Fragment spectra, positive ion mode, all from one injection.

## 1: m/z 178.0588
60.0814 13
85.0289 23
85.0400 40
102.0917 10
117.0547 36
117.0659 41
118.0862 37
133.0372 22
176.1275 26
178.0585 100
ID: [M+Na]+ of C6H9N3O2, probably histidine, NC(Cc1c[nH]cn1)C(=O)O. Retention 18 s.

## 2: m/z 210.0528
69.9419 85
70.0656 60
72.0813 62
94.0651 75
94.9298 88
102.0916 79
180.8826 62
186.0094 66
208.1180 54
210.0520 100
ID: Best ion formula, uncertain: C8H13KNO3+. Another ion of the same compound would help confirm this. Retention 18 s.

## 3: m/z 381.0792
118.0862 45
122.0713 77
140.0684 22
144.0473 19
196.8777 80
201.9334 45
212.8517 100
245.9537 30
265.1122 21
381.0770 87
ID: Fragments with one fitting formula: 122.0713 C6H8N3+, 118.0862 C5H12NO2+. Formula: undetermined. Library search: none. Retention 18 s.

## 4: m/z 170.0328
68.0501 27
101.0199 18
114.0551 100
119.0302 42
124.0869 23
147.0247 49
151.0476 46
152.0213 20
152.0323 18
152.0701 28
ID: Formula: undetermined. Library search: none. Retention 18 s.

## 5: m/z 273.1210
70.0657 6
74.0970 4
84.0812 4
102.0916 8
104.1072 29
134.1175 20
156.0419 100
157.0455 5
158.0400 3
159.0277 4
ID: Fragments with one fitting formula: 134.1175 C6H16NO2+, 104.1072 C5H14NO+, 102.0916 C5H12NO+, 70.0657 C4H8N+. Formula: undetermined. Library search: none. Retention 18 s.

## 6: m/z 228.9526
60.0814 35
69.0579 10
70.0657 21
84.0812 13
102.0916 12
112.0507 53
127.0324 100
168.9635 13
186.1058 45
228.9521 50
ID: Formula: undetermined. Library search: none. Retention 19 s.

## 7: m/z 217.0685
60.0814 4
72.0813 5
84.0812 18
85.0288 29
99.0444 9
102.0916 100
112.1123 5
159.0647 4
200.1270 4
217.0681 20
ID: Formula: undetermined. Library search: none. Retention 19 s.

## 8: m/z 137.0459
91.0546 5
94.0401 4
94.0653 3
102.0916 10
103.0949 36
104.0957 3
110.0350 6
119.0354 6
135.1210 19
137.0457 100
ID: The ion is C5H5N4O+. Retention 19 s.

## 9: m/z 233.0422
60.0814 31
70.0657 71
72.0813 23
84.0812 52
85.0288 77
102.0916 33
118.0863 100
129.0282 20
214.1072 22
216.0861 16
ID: Fragments with one fitting formula: 85.0288 C4H5O2+, 84.0812 C5H10N+, 72.0813 C4H10N+, 70.0657 C4H8N+. Formula: undetermined. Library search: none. Retention 20 s.

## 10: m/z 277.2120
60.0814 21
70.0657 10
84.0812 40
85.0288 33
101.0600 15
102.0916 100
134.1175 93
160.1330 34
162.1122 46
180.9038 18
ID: Fragments with one fitting formula: 134.1175 C6H16NO2+, 102.0916 C5H12NO+, 101.0600 C5H9O2+, 84.0812 C5H10N+, 70.0657 C4H8N+, 60.0814 C3H10N+. Ranked ion formulas (unconfirmed): C13H29N2O4+, score 0.38. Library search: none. Retention 20 s.

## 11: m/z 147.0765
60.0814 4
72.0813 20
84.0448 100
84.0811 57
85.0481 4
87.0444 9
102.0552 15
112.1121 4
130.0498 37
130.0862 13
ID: [M+H]+ of C5H10N2O3, probably Glutamine, NC(=O)CCC(N)C(=O)O. Likely class: Carboxylic acids and derivatives. Retention 21 s.
Annotated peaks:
- m/z 130.0498 C5H8NO3+ (NH3 lost)
- m/z 102.0552 C4H8NO2+ (CH3NO lost)
- m/z 87.0444 C4H7O2+ (CH4N2O lost)
- m/z 84.0448 C4H6NO+ (CH5NO2 lost)
- m/z 72.0813 C4H10N+ (CHNO3 lost)
- m/z 60.0814 C3H10N+ (C2HNO3 lost)
Candidates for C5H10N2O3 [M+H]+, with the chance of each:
- Glutamine, NC(=O)CCC(N)C(=O)O, p=0.88
- other, p=0.12

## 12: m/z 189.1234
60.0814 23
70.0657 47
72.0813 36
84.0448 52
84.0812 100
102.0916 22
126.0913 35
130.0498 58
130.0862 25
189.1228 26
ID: Likely formula C8H16N2O3 ([M+H]+, ion C8H17N2O3+). Retention 22 s.
Annotated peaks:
- m/z 189.1228 C8H17N2O3+ precursor
- m/z 130.0862 C6H12NO2+ (C2H5NO lost)
- m/z 130.0498 C5H8NO3+ (C3H9N lost)
- m/z 126.0913 C7H12NO+ (CH5NO2 lost)
- m/z 102.0916 C5H12NO+ (C3H5NO2 lost)
- m/z 84.0812 C5H10N+ (C3H7NO3 lost)
- m/z 84.0448 C4H6NO+ (C4H11NO2 lost)
- m/z 72.0813 C4H10N+ (C4H7NO3 lost)
- m/z 70.0657 C4H8N+ (C4H9NO3 lost)
- m/z 60.0814 C3H10N+ (C5H7NO3 lost)
Candidates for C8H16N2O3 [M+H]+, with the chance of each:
- N-alpha-acetyllysine, CC(=O)NC(CCCCN)C(=O)O, p=0.20
- other, p=0.80

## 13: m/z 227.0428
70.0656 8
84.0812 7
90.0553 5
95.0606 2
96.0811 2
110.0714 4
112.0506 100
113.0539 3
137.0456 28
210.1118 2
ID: Fragments with one fitting formula: 112.0506 C4H6N3O+, 90.0553 C3H8NO2+, 70.0656 C4H8N+. Formula: undetermined. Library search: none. Retention 22 s.

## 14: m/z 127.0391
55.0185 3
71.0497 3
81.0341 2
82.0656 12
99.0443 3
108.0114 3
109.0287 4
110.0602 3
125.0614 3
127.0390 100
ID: Precursor loses H2O to 109.0287, CO to 99.0443, CH2O2 to 81.0341. Fragments with one fitting formula: 109.0287 C6H5O2+, 99.0443 C5H7O2+, 81.0341 C5H5O+, 71.0497 C4H7O+, 55.0185 C3H3O+. Formula: undetermined. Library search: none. Retention 22 s.

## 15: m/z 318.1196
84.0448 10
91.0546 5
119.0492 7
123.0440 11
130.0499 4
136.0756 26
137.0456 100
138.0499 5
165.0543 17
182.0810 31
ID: Fragments with one fitting formula: 84.0448 C4H6NO+. Ranked ion formulas (unconfirmed): C14H24NO3S2+, score 0.10. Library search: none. Retention 23 s.

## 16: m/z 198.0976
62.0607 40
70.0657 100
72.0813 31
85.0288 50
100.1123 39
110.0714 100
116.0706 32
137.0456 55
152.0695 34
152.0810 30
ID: Best ion formula, uncertain: C6H16NO6+. This scan alone may not settle the call. Retention 24 s.
Annotated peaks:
- m/z 137.0456 C4H9O5+ (C2H7NO lost)
- m/z 85.0288 C4H5O2+ (C2H11NO4 lost)

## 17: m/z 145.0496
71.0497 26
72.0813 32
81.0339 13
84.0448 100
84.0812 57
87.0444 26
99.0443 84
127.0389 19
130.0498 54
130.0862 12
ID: Precursor loses H2O to 127.0389, CH2O2 to 99.0443, CH2O2 + H2O to 81.0339, C2H2O3 to 71.0497. Fragments with one fitting formula: 99.0443 C5H7O2+, 87.0444 C4H7O2+, 84.0448 C4H6NO+, 81.0339 C5H5O+, 71.0497 C4H7O+. Formula: undetermined. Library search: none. Retention 24 s.

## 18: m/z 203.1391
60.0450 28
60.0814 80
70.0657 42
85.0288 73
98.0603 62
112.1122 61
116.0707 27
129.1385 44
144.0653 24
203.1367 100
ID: Precursor loses C3H9N to 144.0653, C2H2O3 to 129.1385. Ranked ion formulas (unconfirmed): C9H19N2O3+, score 0.80. Assuming C9H19N2O3+: assigned ions: 144.0653 C6H10NO3+, 129.1385 C7H17N2+, 116.0707 C5H10NO2+, 112.1122 C7H14N+, 98.0603 C5H8NO+, 85.0288 C4H5O2+, 70.0657 C4H8N+, 60.0814 C3H10N+, 60.0450 C2H6NO+. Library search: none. Retention 25 s.

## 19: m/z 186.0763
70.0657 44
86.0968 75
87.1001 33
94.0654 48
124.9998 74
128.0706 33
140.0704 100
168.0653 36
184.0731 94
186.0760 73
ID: Precursor loses H2O to 168.0653, CH2O2 to 140.0704. Fragments with one fitting formula: 94.0654 C6H8N+, 70.0657 C4H8N+. Formula: undetermined. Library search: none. Retention 25 s.

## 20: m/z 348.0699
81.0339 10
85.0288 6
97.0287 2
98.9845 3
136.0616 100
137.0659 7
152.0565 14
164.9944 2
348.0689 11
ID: [M+H]+ of C10H14N5O7P; probably 3'-AMP, Nc1ncnc2c1ncn2C1OC(CO)C(OP(=O)(O)O)C1O or a near isomer. Retention 25 s.
Annotated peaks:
- m/z 348.0689 C10H15N5O7P+ precursor
- m/z 85.0288 C4H5O2+
- m/z 81.0339 C5H5O+
Candidates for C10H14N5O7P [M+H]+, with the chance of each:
- 3'-AMP, Nc1ncnc2c1ncn2C1OC(CO)C(OP(=O)(O)O)C1O, p=0.44
- 2'-Adenylic acid, Nc1ncnc2c1ncn2C1OC(CO)C(O)C1OP(=O)(O)O, p=0.14
- adenosine 5'-monophosphate, Nc1ncnc2c1ncn2C1OC(COP(=O)(O)O)C(O)C1O, p=0.05
- other, p=0.37

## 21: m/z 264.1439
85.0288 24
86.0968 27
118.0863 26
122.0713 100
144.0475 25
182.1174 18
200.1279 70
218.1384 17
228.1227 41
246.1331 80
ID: Best ion formula, uncertain: C11H22NO6+. Retention 25 s.
Annotated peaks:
- m/z 246.1331 C11H20NO5+ (H2O lost)
- m/z 228.1227 C11H18NO4+ (2 H2O lost)
- m/z 218.1384 C10H20NO4+ (CH2O2 lost)
- m/z 200.1279 C10H18NO3+ (CH2O2 + H2O lost)
- m/z 182.1174 C10H16NO2+ (CH6O4 lost)
- m/z 118.0863 C5H12NO2+ (C6H10O4 lost)
- m/z 86.0968 C5H12N+ (C6H10O6 lost)
- m/z 85.0288 C4H5O2+ (C7H17NO4 lost)

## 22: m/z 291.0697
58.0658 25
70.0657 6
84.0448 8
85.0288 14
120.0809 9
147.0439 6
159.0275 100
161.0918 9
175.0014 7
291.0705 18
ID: Tentatively Inosine, O=c1nc[nH]c2c1ncn2C1OC(CO)C(O)C1O (C10H12N4O5, [M+Na]+). Likely class: Purine nucleosides. Retention 26 s.
Annotated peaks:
- m/z 291.0705 C10H12N4NaO5+ precursor
- m/z 175.0014 C7H4NaO4+ (C3H8N4O lost)
- m/z 159.0275 C5H4N4NaO+ (C5H8O4 lost)
- m/z 120.0809 C8H10N+ (C2H2N3NaO5 lost)
- m/z 85.0288 C4H5O2+
- m/z 84.0448 C4H6NO+
- m/z 70.0657 C4H8N+
- m/z 58.0658 C3H8N+
Candidates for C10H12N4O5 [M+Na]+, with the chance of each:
- Inosine, O=c1nc[nH]c2c1ncn2C1OC(CO)C(O)C1O, p=0.51
- O=C1N=CN=C2C1C=NN2C1OC(CO)C(O)C1O, p=0.03
- other, p=0.46

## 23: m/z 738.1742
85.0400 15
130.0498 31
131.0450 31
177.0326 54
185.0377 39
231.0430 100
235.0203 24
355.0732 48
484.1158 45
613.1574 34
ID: Fragments with one fitting formula: 130.0498 C5H8NO3+, 85.0400 C3H5N2O+. Formula: undetermined. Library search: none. Retention 26 s.

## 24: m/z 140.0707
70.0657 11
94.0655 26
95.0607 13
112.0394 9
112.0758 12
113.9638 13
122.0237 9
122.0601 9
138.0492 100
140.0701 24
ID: Best ion formula, uncertain: C7H10NO2+. This scan alone may not settle the call. Retention 27 s.

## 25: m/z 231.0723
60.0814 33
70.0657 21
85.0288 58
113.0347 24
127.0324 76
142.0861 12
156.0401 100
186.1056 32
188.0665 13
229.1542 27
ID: Best ion formula, uncertain: C7H11N4O5+. This spectrum alone may not be enough to confirm it. Retention 27 s.
Annotated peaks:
- m/z 188.0665 C6H10N3O4+ (HNCO lost)
- m/z 156.0401 C5H6N3O3+ (C2H5NO2 lost)
- m/z 113.0347 C4H5N2O2+ (C3H6N2O3 lost)
- m/z 85.0288 C4H5O2+ (C3H6N4O3 lost)
- m/z 70.0657 C4H8N+ (C3H3N3O5 lost)

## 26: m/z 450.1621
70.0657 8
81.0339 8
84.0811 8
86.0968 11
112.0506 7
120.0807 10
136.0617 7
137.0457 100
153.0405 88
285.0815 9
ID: Fragments with one fitting formula: 120.0807 C8H10N+, 112.0506 C4H6N3O+, 86.0968 C5H12N+, 84.0811 C5H10N+, 81.0339 C5H5O+, 70.0657 C4H8N+. Formula: undetermined. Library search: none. Retention 28 s.

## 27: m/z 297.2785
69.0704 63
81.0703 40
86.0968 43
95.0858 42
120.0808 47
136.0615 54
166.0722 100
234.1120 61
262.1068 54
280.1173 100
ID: Fragments with one fitting formula: 95.0858 C7H11+, 86.0968 C5H12N+, 81.0703 C6H9+, 69.0704 C5H9+. Formula: undetermined. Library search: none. Retention 28 s.

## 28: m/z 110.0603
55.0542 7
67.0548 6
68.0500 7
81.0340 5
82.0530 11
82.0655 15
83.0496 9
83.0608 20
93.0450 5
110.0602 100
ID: The ion is C6H8NO+. This scan alone may not settle the call. Retention 28 s.
Annotated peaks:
- m/z 110.0602 C6H8NO+ precursor
- m/z 83.0496 C5H7O+ (HCN lost)
- m/z 82.0655 C5H8N+ (CO lost)
- m/z 81.0340 C5H5O+ (CH3N lost)
- m/z 68.0500 C4H6N+ (C2H2O lost)
- m/z 67.0548 C5H7+ (HNCO lost)
- m/z 55.0542 C4H7+ (C2HNO lost)

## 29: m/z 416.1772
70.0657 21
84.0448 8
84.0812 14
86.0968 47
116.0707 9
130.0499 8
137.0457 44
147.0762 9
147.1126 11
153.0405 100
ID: Fragments with one fitting formula: 147.1126 C6H15N2O2+, 147.0762 C5H11N2O3+, 130.0499 C5H8NO3+, 116.0707 C5H10NO2+, 86.0968 C5H12N+, 84.0812 C5H10N+, 84.0448 C4H6NO+, 70.0657 C4H8N+. Ranked ion formulas (unconfirmed): C16H26N5O8+, score 0.18. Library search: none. Retention 29 s.

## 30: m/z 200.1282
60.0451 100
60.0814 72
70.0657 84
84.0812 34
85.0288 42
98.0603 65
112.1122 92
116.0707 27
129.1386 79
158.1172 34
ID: Likely formula C10H17NO3 ([M+H]+, ion C10H18NO3+). Retention 29 s.
Annotated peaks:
- m/z 158.1172 C8H16NO2+ (C2H2O lost)
- m/z 116.0707 C5H10NO2+ (C5H8O lost)
- m/z 112.1122 C7H14N+ (C3H4O3 lost)
- m/z 98.0603 C5H8NO+ (C5H10O2 lost)
- m/z 85.0288 C4H5O2+ (C6H13NO lost)
- m/z 84.0812 C5H10N+ (C5H8O3 lost)
- m/z 70.0657 C4H8N+ (C6H10O3 lost)
- m/z 60.0814 C3H10N+ (C7H8O3 lost)
- m/z 60.0451 C2H6NO+ (C8H12O2 lost)

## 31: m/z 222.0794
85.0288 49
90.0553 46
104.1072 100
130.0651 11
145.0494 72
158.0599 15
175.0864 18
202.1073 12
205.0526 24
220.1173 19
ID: Best ion formula, uncertain: C8H16NO4S+. This spectrum alone may not be enough to confirm it. Retention 29 s.
Annotated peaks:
- m/z 205.0526 C8H13O4S+ (NH3 lost)
- m/z 145.0494 C6H9O4+ (C2H7NS lost)
- m/z 85.0288 C4H5O2+ (C4H11NO2S lost)

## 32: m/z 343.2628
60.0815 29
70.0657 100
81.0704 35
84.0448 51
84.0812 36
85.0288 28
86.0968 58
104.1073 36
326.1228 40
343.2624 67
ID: Fragments with one fitting formula: 104.1073 C5H14NO+, 86.0968 C5H12N+, 85.0288 C4H5O2+, 84.0812 C5H10N+, 84.0448 C4H6NO+, 81.0704 C6H9+, 70.0657 C4H8N+, 60.0815 C3H10N+. Formula: undetermined. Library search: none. Retention 29 s.

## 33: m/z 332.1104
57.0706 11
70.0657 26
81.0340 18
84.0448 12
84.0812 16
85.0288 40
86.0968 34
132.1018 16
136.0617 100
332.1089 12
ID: Best ion formula, uncertain: C12H23KNO7+. Another ion of the same compound would help confirm this. Retention 29 s.
Annotated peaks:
- m/z 332.1089 C12H23KNO7+ precursor
- m/z 132.1018 C6H14NO2+
- m/z 86.0968 C5H12N+
- m/z 85.0288 C4H5O2+
- m/z 84.0812 C5H10N+
- m/z 84.0448 C4H6NO+
- m/z 81.0340 C5H5O+
- m/z 70.0657 C4H8N+
- m/z 57.0706 C4H9+

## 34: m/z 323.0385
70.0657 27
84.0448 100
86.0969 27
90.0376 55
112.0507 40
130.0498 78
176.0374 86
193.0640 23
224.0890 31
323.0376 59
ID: Fragments with one fitting formula: 130.0498 C5H8NO3+, 112.0507 C4H6N3O+, 86.0969 C5H12N+, 84.0448 C4H6NO+, 70.0657 C4H8N+. Ranked ion formulas (unconfirmed): C8H12N4O8P+, score 0.19. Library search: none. Retention 30 s.

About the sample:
Sample origin: Mus musculus
Instrument: Q Exactive Plus
Sample metadata: health: acute Chagas disease; strain: C3H/HeJ; method: C8 column, positive mode, Q Exactive Plus; treatment: infected, carnitine; time: 17 days after infection; material: liver
Data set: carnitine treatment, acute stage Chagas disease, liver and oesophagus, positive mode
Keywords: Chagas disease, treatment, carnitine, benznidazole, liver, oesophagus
